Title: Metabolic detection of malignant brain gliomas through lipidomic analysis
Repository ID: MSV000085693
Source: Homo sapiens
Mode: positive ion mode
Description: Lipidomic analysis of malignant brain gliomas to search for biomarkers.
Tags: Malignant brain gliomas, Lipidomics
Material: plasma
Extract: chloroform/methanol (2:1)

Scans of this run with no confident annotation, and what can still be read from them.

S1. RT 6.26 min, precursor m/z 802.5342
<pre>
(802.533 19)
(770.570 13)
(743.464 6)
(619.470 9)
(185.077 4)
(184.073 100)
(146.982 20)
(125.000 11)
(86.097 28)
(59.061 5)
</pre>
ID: Tentative composition C44H78NNaO8P+. Likely class: Glycerophospholipids.

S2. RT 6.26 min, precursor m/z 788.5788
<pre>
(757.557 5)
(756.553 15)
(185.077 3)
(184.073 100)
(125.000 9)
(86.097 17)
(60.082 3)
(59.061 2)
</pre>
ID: Main product ions: 756.553 C42H79NO8P+, 125.000 C2H6O4P+, 86.097 C5H12N+. Tentative composition C43H83NO9P+.

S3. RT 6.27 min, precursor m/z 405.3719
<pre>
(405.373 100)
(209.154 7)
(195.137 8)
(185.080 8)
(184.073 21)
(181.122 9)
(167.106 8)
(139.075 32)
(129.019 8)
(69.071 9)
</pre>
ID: Small ions: 69.071 C5H9+.

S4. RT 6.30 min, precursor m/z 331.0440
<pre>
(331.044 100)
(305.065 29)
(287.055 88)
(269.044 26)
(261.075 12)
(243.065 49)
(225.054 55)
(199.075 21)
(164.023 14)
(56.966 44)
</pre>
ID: Losses from the precursor: CO2 to 287.055.

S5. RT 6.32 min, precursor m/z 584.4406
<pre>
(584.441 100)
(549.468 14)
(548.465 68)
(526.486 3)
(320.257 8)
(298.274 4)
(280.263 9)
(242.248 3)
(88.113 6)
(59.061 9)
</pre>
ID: Losses from the precursor: HCl to 548.465. Small ions: 88.113 C5H14N+, 59.061 C2H7N2+.

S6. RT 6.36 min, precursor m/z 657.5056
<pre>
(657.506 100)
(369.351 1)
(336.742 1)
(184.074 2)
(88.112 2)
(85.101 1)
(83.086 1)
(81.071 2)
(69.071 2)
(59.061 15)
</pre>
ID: Tentative composition C39H70NaO6+. This ion alone may not settle the call.

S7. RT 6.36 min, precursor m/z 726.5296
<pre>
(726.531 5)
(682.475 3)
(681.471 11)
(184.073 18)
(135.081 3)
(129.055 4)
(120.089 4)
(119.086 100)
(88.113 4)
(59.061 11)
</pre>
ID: Small ions: 119.086 C9H11+, 59.061 C2H7N2+.

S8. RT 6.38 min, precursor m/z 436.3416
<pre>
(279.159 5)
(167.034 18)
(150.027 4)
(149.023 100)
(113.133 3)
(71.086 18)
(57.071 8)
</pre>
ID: Fragment formulas: 167.034 C8H7O4+, 149.023 C8H5O3+, 71.086 C5H11+. Ion C26H46NO4+, likely [M+NH4]+ of C26H42O4; structure open. Likely class: Benzene and substituted derivatives.
Candidates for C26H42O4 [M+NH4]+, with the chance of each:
  Dinonyl phthalate, CCCCCCCCCOC(=O)c1ccccc1C(=O)OCCCCCCCCC (0.11)
  Octyl decyl phthalate, CCCCCCCCCCOC(=O)c1ccccc1C(=O)OCCCCCCCC (0.05)
  1-O-heptyl 2-O-undecyl benzene-1,2-dicarboxylate, CCCCCCCCCCCOC(=O)c1ccccc1C(=O)OCCCCCCC (0.04)
  bis(2-ethylheptyl) benzene-1,2-dicarboxylate, CCCCCC(CC)COC(=O)c1ccccc1C(=O)OCC(CC)CCCCC (0.03)
  none of these (0.77)

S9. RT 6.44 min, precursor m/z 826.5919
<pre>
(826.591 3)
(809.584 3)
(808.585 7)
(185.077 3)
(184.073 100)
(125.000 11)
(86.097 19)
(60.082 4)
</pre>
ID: Main product ions: 125.000 C2H6O4P+, 86.097 C5H12N+. Ion C46H85NO9P+, likely [M+H]+ of C46H84NO9P; structure open. Likely class: Glycerophospholipids.

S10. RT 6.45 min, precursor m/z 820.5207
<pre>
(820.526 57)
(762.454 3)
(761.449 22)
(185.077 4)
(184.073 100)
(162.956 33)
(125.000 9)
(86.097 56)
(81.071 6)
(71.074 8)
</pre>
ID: Losses from the precursor: C3H9N to 761.449. Small ions: 86.097 C5H12N+, 81.071 C6H9+.

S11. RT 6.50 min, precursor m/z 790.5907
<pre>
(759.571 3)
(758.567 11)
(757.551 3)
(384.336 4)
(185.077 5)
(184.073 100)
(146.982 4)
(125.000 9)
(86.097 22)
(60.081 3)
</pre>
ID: Losses from the precursor: CH4O to 758.567. Small ions: 86.097 C5H12N+.

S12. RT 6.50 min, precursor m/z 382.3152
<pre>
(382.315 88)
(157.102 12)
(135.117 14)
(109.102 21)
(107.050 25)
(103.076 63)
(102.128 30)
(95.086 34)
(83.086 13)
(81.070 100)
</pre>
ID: Small ions: 109.102 C8H13+, 107.050 C7H7O+, 102.128 C6H16N+, 95.086 C7H11+, 81.070 C6H9+.

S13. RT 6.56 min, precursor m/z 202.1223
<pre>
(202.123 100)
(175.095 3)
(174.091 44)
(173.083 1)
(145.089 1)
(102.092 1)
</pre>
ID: Losses from the precursor: C2H4 to 174.091. [M+H]+ of C13H15NO; best candidate, uncertain: 6-ethoxy-2,4-dimethylquinoline, CCOc1ccc2nc(C)cc(C)c2c1.
Candidates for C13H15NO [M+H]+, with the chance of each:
  6-ethoxy-2,4-dimethylquinoline, CCOc1ccc2nc(C)cc(C)c2c1 (0.67)
  none of these (0.33)

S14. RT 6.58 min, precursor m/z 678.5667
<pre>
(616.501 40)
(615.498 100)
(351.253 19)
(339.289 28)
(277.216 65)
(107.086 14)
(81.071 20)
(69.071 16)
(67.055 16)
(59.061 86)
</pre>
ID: Peaks explained: 615.498 C39H67O5+, 277.216 C18H29O2+. Tentative composition C41H76NO6+.

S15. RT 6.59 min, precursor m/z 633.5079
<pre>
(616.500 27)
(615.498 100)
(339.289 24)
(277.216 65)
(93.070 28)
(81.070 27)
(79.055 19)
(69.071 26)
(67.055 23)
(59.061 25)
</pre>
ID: Losses from the precursor: H2O to 615.498. Assigned ions: 615.498 C39H67O5+, 339.289 C21H39O3+, 277.216 C18H29O2+, 93.070 C7H9+, 81.070 C6H9+, 69.071 C5H9+. Tentative composition C39H69O6+.

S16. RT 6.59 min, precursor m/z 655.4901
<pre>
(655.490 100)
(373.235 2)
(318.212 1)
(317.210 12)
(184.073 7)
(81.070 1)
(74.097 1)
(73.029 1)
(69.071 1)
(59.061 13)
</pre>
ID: Small ions: 81.070 C6H9+, 74.097 C4H12N+, 73.029 C3H5O2+, 69.071 C5H9+, 59.061 C2H7N2+.

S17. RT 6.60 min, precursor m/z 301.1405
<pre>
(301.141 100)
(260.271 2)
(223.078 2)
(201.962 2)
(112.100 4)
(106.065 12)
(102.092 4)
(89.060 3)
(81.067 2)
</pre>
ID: Tentative composition C16H22NaO4+. Possibly formed in the source.

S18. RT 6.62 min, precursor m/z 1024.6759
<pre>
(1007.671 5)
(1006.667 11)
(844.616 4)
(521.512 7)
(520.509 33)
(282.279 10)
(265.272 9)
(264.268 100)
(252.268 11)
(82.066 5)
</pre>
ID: Losses from the precursor: H2O to 1006.667. Peaks explained: 1006.667 C52H96NO17+, 282.279 C18H36NO+, 264.268 C18H34N+, 252.268 C17H34N+. Ion C52H98NO18+, likely [M+H]+ of C52H97NO18; structure open. Likely class: Sphingolipids.
Candidates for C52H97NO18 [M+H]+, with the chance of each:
  CCCCCCCCCCCCCC=CC(O)C(COC1OC(CO)C(OC2OC(CO)C(OC3OC(CO)C(O)C(O)C3O)C(O)C2O)C(O)C1O)NC(=O)CCCCCCCCCCCCCCC (0.29)
  iGb3Cer d18:1/16:0, CCCCCCCCCCCCCC=CC(O)C(COC1OC(CO)C(OC2OC(CO)C(O)C(OC3OC(CO)C(O)C(O)C3O)C2O)C(O)C1O)NC(=O)CCCCCCCCCCCCCCC (0.09)
  CCCCCCCCCCCCCC=CC(O)C(COC1OC(COC2OC(COC3OC(CO)C(O)C(O)C3O)C(O)C(O)C2O)C(O)C(O)C1O)NC(=O)CCCCCCCCCCCCCCC (0.05)
  none of these (0.57)

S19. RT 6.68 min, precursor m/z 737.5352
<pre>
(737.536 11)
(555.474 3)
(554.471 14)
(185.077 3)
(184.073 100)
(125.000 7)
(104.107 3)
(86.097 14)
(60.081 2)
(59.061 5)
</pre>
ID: Small ions: 86.097 C5H12N+, 59.061 C2H7N2+. Formula candidates: C38H79N2O7P2+ (score 0.08, explains 100%).

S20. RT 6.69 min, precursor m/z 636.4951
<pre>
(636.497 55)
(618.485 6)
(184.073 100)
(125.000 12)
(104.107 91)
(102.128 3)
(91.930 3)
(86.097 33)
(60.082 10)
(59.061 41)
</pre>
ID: Fragment formulas: 125.000 C2H6O4P+, 104.107 C5H14NO+, 86.097 C5H12N+. Tentatively the lipid LPC 26:0 (C34H70NO7P, [M+H]+).

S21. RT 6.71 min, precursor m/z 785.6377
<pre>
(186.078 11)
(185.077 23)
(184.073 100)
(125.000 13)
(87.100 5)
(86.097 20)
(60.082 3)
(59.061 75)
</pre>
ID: Small ions: 86.097 C5H12N+, 59.061 C2H7N2+.

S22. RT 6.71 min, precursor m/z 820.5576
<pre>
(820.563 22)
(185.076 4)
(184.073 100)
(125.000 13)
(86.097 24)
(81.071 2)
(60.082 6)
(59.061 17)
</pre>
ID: Small ions: 86.097 C5H12N+, 60.082 C3H10N+, 59.061 C2H7N2+.

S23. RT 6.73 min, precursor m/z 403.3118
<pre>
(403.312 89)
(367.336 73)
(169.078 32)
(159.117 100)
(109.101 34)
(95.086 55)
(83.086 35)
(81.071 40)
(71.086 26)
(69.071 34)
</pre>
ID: Losses from the precursor: HCl to 367.336. Small ions: 159.117 C12H15+, 109.101 C8H13+, 95.086 C7H11+, 83.086 C6H11+, 81.071 C6H9+. Formula candidates: C27H44Cl+ (score 0.14, explains 100%).

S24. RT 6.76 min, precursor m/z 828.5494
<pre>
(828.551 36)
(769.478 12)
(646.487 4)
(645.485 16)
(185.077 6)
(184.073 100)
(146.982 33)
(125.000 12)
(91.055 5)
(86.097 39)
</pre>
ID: Losses from the precursor: C3H9N to 769.478. Fragment formulas: 769.478 C43H71NaO8P+, 146.982 C2H5NaO4P+, 91.055 C7H7+, 86.097 C5H12N+. Tentative composition C46H80NNaO8P+. Likely class: Glycerophospholipids.

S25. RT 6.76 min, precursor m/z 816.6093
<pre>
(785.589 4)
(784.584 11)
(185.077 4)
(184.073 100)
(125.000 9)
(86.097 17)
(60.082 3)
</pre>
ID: Fragment formulas: 784.584 C44H83NO8P+, 125.000 C2H6O4P+, 86.097 C5H12N+. Tentative composition C45H87NO9P+.

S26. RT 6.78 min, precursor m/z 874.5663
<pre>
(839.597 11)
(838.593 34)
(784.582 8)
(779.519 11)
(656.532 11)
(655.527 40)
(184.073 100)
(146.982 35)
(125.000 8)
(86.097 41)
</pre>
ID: Losses from the precursor: HCl to 838.593. Small ions: 86.097 C5H12N+.

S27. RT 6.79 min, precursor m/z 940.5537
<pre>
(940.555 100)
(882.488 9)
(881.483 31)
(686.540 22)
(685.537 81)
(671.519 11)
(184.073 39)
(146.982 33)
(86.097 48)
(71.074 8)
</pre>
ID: Losses from the precursor: C3H9N to 881.483. Small ions: 86.097 C5H12N+.

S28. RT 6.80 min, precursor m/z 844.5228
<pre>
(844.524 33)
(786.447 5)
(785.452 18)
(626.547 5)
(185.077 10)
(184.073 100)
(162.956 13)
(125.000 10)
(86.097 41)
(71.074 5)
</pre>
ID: Losses from the precursor: C3H9N to 785.452. Likely the lipid PC 38:6 (C46H80NO8P, [M+K]+). This ion alone may not settle the call.

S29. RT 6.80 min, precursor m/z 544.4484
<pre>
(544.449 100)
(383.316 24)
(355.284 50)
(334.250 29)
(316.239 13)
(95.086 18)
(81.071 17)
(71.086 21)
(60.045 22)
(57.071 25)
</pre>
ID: Small ions: 95.086 C7H11+, 81.071 C6H9+, 71.086 C5H11+, 60.045 C2H6NO+, 57.071 C4H9+. Formula candidates: C31H63NO4P+ (score 0.32, explains 92%).

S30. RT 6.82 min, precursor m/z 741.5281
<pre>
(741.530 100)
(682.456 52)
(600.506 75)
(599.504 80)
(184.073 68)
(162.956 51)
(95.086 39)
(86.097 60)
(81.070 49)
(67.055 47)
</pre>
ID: Losses from the precursor: C3H9N to 682.456. Tentative composition C41H75NO8P+. The selected precursor is its M+1 isotope peak.

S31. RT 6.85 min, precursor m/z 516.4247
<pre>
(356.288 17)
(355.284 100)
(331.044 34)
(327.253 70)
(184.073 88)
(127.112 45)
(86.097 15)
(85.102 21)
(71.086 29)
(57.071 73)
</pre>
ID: Small ions: 86.097 C5H12N+, 85.102 C6H13+, 71.086 C5H11+, 57.071 C4H9+.

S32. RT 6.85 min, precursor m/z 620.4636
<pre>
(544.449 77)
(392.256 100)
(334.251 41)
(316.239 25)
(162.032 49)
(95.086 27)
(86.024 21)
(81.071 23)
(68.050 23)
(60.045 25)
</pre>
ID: Small ions: 95.086 C7H11+, 86.024 C3H4NO2+, 81.071 C6H9+, 68.050 C4H6N+, 60.045 C2H6NO+.

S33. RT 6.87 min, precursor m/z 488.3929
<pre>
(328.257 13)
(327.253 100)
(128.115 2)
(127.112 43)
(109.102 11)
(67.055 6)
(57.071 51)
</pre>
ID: Main product ions: 327.253 C19H35O4+, 127.112 C8H15O+, 109.102 C8H13+, 67.055 C5H7+, 57.071 C4H9+. Tentative composition C27H54NO6+.

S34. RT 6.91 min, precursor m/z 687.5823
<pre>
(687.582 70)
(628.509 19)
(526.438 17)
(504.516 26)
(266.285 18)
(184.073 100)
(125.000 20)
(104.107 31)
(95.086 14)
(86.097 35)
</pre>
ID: Fragments: 504.516 C34H66NO+, 104.107 C5H14NO+, 86.097 C5H12N+. Tentative composition C39H80N2O5P+.
